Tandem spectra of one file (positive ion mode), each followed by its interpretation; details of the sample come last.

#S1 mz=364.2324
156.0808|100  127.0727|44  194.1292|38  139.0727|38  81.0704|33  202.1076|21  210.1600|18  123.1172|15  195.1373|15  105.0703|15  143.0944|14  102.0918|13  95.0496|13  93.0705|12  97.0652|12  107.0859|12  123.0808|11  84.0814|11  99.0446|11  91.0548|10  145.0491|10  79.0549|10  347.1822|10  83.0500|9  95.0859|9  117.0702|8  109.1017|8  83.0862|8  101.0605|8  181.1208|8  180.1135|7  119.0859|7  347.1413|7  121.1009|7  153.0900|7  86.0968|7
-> Fragments with one fitting formula: 156.0808 C11H10N+, 123.1172 C9H15+, 81.0704 C6H9+. No formula scored well. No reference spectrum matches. Retention 8.7 min.

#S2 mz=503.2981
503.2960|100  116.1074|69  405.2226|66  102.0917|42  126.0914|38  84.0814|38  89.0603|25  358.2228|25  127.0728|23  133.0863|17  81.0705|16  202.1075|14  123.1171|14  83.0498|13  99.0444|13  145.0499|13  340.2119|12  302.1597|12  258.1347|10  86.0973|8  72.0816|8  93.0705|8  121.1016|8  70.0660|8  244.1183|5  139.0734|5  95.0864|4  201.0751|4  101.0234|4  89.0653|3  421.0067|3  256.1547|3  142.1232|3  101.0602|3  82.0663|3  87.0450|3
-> Fragments with one fitting formula: 126.0914 C7H12NO+, 116.1074 C6H14NO+, 102.0917 C5H12NO+. No formula scored well. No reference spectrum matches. Retention 8.4 min.

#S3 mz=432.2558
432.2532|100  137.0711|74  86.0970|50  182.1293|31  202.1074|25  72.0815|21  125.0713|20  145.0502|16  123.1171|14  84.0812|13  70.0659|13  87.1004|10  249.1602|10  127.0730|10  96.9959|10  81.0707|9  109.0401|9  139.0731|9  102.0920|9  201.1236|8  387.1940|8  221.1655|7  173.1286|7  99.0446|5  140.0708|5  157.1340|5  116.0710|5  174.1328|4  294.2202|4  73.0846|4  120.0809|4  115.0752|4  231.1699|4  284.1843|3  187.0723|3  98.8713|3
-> Fragments with one fitting formula: 137.0711 C7H9N2O+, 125.0713 C6H9N2O+, 86.0970 C5H12N+. Often a marker: 86.0970 (leucine or isoleucine immonium); isomers are possible. No formula scored well. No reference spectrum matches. Retention 8.0 min.

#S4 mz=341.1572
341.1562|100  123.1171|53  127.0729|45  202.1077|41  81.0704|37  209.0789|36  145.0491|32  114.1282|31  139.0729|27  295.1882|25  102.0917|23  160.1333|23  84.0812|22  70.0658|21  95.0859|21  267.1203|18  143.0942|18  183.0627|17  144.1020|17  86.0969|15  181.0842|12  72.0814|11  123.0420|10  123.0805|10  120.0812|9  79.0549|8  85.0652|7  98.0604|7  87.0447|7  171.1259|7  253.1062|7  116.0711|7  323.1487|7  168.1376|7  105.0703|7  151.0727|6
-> Mass differences fit H2O to 323.1487. Fragments with one fitting formula: 123.1171 C9H15+, 114.1282 C7H16N+, 81.0704 C6H9+. No formula scored well. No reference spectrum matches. Retention 8.5 min.

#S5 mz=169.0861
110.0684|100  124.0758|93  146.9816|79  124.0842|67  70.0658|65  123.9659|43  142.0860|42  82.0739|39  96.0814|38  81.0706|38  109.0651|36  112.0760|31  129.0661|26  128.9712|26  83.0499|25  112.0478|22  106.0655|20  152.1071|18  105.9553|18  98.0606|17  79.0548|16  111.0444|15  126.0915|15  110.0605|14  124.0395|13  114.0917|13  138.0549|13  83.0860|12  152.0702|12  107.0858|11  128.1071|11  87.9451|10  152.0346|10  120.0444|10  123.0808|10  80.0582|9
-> Mass differences fit C2H4O2 to 109.0651, C3H2O3 to 83.0860. Fragments with one fitting formula: 124.0758 C7H10NO+, 96.0814 C6H10N+, 81.0706 C6H9+. No formula scored well. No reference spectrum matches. Retention 8.3 min.

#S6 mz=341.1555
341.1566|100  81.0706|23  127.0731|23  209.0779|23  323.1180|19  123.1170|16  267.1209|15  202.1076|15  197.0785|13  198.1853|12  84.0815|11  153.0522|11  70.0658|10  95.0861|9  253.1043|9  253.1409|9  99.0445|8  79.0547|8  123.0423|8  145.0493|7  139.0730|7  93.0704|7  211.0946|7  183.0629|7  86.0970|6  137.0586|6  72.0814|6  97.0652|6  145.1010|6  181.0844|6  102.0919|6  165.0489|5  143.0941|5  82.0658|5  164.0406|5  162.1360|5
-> Fragments with one fitting formula: 123.1170 C9H15+, 84.0815 C5H10N+, 81.0706 C6H9+. Often a marker: 84.0815 (lysine or pipecolate immonium); isomers are possible. No formula scored well. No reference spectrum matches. Retention 8.7 min.

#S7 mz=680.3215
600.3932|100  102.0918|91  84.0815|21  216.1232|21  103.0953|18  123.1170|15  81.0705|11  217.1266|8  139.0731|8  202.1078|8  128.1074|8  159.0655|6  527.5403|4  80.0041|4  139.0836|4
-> Fragments with one fitting formula: 123.1170 C9H15+, 102.0918 C5H12NO+, 84.0815 C5H10N+. Often a marker: 84.0815 (lysine or pipecolate immonium); isomers are possible. No formula scored well. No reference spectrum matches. Retention 7.8 min.

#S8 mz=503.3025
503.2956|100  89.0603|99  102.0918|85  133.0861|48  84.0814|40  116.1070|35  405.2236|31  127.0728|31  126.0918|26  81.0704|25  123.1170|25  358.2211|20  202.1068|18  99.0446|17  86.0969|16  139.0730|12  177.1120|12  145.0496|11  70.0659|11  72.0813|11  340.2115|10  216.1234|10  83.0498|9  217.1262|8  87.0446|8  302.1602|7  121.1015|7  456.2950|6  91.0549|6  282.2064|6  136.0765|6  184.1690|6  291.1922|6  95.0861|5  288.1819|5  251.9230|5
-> Fragments with one fitting formula: 133.0861 C6H13O3+, 102.0918 C5H12NO+, 89.0603 C4H9O2+. Often a marker: 133.0861 (polyethylene glycol unit), 89.0603 (polyethylene glycol unit); isomers are possible. No formula scored well. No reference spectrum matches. Retention 8.4 min.

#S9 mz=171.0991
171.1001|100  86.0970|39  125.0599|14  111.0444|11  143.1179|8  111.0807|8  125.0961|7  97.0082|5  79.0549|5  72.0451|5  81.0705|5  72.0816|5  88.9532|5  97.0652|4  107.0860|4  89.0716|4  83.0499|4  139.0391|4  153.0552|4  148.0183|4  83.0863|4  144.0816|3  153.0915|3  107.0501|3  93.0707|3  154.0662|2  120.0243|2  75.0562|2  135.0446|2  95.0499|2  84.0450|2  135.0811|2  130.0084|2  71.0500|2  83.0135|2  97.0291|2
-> Fragments with one fitting formula: 125.0599 C7H9O2+, 111.0444 C6H7O2+, 97.0652 C6H9O+. No formula scored well. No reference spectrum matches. Retention 8.0 min.

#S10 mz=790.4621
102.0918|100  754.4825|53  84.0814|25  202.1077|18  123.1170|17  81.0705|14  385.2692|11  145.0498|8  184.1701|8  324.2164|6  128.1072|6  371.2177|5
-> Fragments with one fitting formula: 123.1170 C9H15+, 102.0918 C5H12NO+, 84.0814 C5H10N+. Often a marker: 84.0814 (lysine or pipecolate immonium); isomers are possible. No formula scored well. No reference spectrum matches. Retention 8.7 min.

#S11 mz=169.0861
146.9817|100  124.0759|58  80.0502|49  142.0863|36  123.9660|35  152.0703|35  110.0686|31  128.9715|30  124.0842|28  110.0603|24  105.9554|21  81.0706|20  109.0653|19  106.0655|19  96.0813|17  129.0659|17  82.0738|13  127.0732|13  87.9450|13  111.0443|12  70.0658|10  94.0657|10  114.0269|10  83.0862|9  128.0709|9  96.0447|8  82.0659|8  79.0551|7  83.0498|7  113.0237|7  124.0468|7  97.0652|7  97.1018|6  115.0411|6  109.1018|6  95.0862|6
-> Mass differences fit C2H4O2 to 109.0653. Fragments with one fitting formula: 124.0759 C7H10NO+, 110.0603 C6H8NO+, 81.0706 C6H9+. No formula scored well. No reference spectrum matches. Retention 7.8 min.

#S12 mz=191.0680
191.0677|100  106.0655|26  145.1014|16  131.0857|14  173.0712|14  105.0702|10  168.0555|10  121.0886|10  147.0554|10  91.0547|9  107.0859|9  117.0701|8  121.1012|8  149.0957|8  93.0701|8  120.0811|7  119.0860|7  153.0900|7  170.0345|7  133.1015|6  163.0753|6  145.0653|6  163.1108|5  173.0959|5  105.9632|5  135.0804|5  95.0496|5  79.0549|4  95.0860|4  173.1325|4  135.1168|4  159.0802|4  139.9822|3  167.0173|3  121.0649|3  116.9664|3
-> Fragments with one fitting formula: 107.0859 C8H11+, 105.0702 C8H9+, 91.0547 C7H7+. Often a marker: 91.0547 (benzyl or tropylium); isomers are possible. No formula scored well. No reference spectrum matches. Retention 8.4 min.

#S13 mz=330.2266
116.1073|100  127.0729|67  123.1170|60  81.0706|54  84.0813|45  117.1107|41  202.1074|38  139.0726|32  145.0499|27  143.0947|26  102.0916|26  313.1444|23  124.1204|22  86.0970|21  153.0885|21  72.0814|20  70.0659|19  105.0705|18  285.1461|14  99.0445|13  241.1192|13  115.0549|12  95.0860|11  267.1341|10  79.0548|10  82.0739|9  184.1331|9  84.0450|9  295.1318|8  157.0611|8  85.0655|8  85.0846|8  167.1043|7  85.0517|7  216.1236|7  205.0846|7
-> Tentative composition C17H32NO5+. A better scan would help confirm this. Retention 8.0 min.

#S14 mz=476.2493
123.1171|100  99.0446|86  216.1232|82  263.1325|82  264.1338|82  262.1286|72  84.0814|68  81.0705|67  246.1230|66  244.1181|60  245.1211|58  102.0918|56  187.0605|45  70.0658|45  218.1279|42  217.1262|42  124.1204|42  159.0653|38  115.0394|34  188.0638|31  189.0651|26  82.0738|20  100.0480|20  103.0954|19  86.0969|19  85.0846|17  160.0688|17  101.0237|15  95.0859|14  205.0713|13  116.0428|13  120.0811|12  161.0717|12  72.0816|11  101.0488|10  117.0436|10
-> Tentative composition C23H34N5O6+. This spectrum alone may not be enough to confirm it. Retention 7.9 min.
Candidates for C23H33N5O6 [M+H]+, with the chance of each: CC(C)C(NC(=O)CNC(=O)C1CCCN1C(=O)C(N)Cc1ccccc1)C(=O)NCC(=O)O: 0.40; other: 0.60

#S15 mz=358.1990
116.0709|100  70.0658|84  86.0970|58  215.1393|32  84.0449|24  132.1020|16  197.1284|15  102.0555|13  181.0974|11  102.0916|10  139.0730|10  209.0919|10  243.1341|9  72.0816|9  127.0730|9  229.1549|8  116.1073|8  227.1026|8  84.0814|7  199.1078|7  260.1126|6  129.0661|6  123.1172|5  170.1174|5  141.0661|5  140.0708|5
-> Fragment formulas: 215.1393 C10H19N2O3+, 116.0709 C5H10NO2+, 86.0970 C5H12N+, 70.0658 C4H8N+. Tentatively Ile-Glu-Pro, CCC(C)C(N)C(=O)NC(CCC(=O)O)C(=O)N1CCCC1C(=O)O or a related isomer (C16H27N3O6, [M+H]+). Retention 7.6 min.
Candidates for C16H27N3O6 [M+H]+, with the chance of each: Glu-Leu-Pro, CC(C)CC(NC(=O)C(N)CCC(=O)O)C(=O)N1CCCC1C(=O)O: 0.09; Ile-Glu-Pro, CCC(C)C(N)C(=O)NC(CCC(=O)O)C(=O)N1CCCC1C(=O)O: 0.05; Leu-Glu-Pro, CC(C)CC(N)C(=O)NC(CCC(=O)O)C(=O)N1CCCC1C(=O)O: 0.04; Glu-Ile-Pro, CCC(C)C(NC(=O)C(N)CCC(=O)O)C(=O)N1CCCC1C(=O)O: 0.03; other: 0.79

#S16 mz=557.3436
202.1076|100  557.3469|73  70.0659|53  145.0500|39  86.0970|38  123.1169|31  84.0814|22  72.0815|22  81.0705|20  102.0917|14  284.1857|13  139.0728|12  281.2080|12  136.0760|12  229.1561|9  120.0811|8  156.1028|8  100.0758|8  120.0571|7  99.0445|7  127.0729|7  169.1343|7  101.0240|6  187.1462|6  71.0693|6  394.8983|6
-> Fragments with one fitting formula: 145.0500 C6H9O4+, 86.0970 C5H12N+, 70.0659 C4H8N+. Often a marker: 86.0970 (leucine or isoleucine immonium), 70.0659 (proline immonium); isomers are possible. No formula scored well. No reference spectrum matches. Retention 8.1 min.

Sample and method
Organism listed for the study: Streptomyces
Instrument: Q Exactive
Study design: Streptomyces species, including clavulanic acid producers, were grown on solid media and extracted with methanol (M) or PBS. Extracts were compared by untargeted LC-MS/MS to link metabolites to biosynthetic gene clusters. Runs include overexpression and knockout strains versus wild type, several media, environmental samples, media controls and blanks.
This injection: extract: methanol
Title: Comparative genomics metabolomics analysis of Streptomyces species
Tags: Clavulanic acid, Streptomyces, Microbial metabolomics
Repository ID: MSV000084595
